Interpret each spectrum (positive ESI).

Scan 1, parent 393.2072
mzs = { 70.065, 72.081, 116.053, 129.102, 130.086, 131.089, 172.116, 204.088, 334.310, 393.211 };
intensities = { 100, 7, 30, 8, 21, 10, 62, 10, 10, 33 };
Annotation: Ion C18H37N2OS3+, likely [M+H]+ of C18H36N2OS3; structure open. This scan alone may not settle the call. The spectrum may be mixed. RT 181 s. Collision energy 35.
Annotated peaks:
m/z 70.065 C4H8N+
m/z 72.081 C4H10N+
m/z 116.053 C5H10NS+
m/z 129.102 C6H13N2O+
m/z 172.116 C9H18NS+
m/z 204.088 C9H18NS2+
m/z 393.211 C18H37N2OS3+ (precursor)

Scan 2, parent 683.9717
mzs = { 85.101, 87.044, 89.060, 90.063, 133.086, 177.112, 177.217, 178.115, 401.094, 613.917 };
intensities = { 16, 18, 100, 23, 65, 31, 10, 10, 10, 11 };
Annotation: By mass alone: 89.060 C4H9O2+, 87.044 C4H7O2+, 85.101 C6H13+. Possible markers: 89.060 (polyethylene glycol unit). The spectrum may be mixed. RT 181 s. Collision energy 35.

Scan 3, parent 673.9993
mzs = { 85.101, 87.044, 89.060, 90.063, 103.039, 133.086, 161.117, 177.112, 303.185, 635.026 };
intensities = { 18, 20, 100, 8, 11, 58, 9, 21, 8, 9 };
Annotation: By mass alone: 161.117 C8H17O3+, 103.039 C4H7O3+, 89.060 C4H9O2+, 87.044 C4H7O2+, 85.101 C6H13+. Possible markers: 89.060 (polyethylene glycol unit). The spectrum may be mixed. RT 182 s. Collision energy 35.

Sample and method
Source: Homo sapiens
Mass spectrometer: Obitrap ID-X Tribrid
Study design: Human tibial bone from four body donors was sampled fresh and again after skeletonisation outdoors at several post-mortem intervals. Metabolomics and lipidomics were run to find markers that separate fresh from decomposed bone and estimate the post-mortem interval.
Run details: decomposition stage: Fresh; method: reversed-phase C18, positive ESI, lipidomics; time: 2-10 days (fresh, pre-placement); clinical group: deceased body donor; material: tibial bone
Dataset: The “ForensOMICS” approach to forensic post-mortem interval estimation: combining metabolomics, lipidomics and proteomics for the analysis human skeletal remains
